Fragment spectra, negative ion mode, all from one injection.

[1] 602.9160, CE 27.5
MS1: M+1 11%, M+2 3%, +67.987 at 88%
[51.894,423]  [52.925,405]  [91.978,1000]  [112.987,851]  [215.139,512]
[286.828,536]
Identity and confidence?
Likely inorganic or metal-containing ion. tR 18.9 min.

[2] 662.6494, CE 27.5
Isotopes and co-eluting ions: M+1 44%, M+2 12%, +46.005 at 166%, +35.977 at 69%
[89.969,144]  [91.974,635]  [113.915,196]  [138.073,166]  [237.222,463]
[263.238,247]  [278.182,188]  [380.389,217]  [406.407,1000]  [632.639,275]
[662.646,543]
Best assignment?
Likely formula C43H85NO3 ([M-H]-, ion C43H84NO3-). This scan alone may not settle the call. tR 18.3 min.
Assigned peaks: m/z 237.222 C16H29O- | m/z 263.238 C18H31O- | m/z 380.389 C25H50NO- | m/z 406.407 C27H52NO- | m/z 632.639 C42H82NO2- | m/z 662.646 precursor

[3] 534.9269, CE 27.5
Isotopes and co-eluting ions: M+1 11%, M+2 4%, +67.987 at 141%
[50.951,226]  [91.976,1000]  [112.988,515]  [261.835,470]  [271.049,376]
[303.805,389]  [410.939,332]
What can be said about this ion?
Likely inorganic or metal-containing ion. tR 19.7 min.

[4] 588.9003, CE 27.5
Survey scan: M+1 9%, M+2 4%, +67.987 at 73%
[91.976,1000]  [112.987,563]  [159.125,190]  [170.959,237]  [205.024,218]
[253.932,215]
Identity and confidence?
Likely inorganic or metal-containing ion. tR 18.5 min.

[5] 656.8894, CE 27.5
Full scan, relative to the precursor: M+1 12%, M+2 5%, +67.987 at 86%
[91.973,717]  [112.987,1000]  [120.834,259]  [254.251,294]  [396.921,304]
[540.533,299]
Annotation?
Likely inorganic or metal-containing ion. tR 18.8 min.

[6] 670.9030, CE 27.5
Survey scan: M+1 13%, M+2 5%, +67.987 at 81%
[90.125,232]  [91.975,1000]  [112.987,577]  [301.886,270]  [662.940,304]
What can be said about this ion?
Likely inorganic or metal-containing ion. tR 19.7 min.

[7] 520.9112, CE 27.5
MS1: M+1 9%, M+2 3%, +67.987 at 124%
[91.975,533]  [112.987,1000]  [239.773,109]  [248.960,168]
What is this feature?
Likely inorganic or metal-containing ion. tR 19.6 min.

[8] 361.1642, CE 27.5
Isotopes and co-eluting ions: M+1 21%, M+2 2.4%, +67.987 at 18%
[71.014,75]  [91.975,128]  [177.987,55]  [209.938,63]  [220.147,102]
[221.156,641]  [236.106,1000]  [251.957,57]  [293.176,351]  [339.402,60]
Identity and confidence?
Tentative formulas, best first: C20H25O6-, score 0.79. The first would be C20H26O6 as [M-H]-. Assuming C20H25O6-: fragments: 221.156 C14H21O2-, 71.014 C3H3O2-. tR 19.3 min.

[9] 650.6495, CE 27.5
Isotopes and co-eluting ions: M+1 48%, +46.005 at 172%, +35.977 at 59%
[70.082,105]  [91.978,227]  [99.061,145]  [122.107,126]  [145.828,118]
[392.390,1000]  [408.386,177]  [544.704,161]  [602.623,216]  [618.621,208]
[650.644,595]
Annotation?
Probably Cer 42:0;O2, C42H85NO3, as [M-H]-. tR 18.4 min.
Assigned peaks: m/z 392.390 C26H50NO- | m/z 408.386 C26H50NO2- | m/z 602.623 C41H80NO- | m/z 618.621 C41H80NO2- | m/z 650.644 precursor

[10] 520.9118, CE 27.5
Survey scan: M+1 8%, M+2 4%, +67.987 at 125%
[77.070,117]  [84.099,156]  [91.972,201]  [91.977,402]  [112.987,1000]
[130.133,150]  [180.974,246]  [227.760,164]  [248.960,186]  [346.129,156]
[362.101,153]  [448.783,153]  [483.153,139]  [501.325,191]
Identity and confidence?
Likely inorganic or metal-containing ion. tR 19.2 min.

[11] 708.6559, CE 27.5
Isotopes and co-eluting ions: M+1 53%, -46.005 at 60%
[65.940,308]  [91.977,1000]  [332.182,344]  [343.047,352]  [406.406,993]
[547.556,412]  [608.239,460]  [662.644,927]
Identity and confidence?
Tentative composition C44H86NO5-. This scan alone may not settle the call. tR 18.3 min.

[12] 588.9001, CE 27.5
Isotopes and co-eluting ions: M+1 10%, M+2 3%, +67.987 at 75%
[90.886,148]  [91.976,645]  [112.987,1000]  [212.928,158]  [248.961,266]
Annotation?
Likely inorganic or metal-containing ion. tR 18.9 min.

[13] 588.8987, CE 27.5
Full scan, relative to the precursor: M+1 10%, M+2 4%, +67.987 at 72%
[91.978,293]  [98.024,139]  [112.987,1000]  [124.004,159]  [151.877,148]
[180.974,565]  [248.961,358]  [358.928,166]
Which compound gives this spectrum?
Likely inorganic or metal-containing ion. tR 19.6 min.

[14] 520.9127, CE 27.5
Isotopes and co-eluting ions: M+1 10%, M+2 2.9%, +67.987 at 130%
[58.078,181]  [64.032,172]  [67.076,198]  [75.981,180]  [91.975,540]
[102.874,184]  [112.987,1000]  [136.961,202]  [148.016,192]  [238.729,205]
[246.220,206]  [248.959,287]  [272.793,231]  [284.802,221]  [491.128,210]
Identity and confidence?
Likely inorganic or metal-containing ion. tR 18.9 min.

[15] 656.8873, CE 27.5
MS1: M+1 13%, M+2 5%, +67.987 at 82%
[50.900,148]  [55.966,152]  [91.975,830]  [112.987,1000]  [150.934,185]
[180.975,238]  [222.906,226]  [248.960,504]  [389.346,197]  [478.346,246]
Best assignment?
Likely inorganic or metal-containing ion. tR 19.5 min.

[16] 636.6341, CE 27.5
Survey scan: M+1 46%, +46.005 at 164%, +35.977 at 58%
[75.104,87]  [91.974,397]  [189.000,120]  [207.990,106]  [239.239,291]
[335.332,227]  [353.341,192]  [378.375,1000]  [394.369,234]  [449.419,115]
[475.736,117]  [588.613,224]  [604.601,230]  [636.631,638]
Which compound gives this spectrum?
A weak lead: Cer 41:0;O2, C41H83NO3, [M-H]-. This ion alone may not settle the call. tR 17.8 min.
Assigned peaks: m/z 239.239 C16H31O- | m/z 335.332 C23H43O- | m/z 378.375 C25H48NO- | m/z 394.369 C25H48NO2- | m/z 588.613 C40H78NO- | m/z 636.631 precursor

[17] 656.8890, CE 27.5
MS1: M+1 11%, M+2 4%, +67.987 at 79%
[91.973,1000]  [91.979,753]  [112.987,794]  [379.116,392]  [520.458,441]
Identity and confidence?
Likely inorganic or metal-containing ion. tR 18.4 min.

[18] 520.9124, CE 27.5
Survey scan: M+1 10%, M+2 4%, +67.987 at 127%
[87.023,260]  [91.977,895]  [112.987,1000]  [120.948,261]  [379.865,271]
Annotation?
Likely inorganic or metal-containing ion. tR 18.5 min.

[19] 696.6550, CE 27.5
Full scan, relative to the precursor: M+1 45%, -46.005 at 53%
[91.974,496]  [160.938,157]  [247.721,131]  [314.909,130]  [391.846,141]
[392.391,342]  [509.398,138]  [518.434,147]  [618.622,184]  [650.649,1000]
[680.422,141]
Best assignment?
Tentative composition C43H86NO5-. This ion alone may not settle the call. tR 18.4 min.
Assigned peaks: m/z 392.391 C26H50NO- | m/z 618.622 C41H80NO2- | m/z 650.649 C42H84NO3-

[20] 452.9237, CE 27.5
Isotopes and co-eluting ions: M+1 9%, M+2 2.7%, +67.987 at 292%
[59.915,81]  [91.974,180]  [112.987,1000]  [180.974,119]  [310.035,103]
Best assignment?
Likely inorganic or metal-containing ion. tR 19.8 min.

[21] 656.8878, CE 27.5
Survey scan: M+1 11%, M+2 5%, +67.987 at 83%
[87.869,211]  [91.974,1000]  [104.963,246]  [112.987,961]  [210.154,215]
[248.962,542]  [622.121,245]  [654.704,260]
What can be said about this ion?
Likely inorganic or metal-containing ion. This scan alone may not settle the call. tR 19.2 min.

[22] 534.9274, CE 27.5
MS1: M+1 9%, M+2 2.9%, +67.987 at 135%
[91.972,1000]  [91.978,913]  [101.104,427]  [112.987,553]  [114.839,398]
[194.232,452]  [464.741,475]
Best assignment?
Likely inorganic or metal-containing ion. tR 19.3 min.

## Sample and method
Organism: Mus musculus
MS platform: Thermo Q Exactive Orbitrap
Treatment: dimethyl fumarate
Medium: control diet
Material: blood plasma
Run details: sample source: Plasma; diet: ctrl
Dataset: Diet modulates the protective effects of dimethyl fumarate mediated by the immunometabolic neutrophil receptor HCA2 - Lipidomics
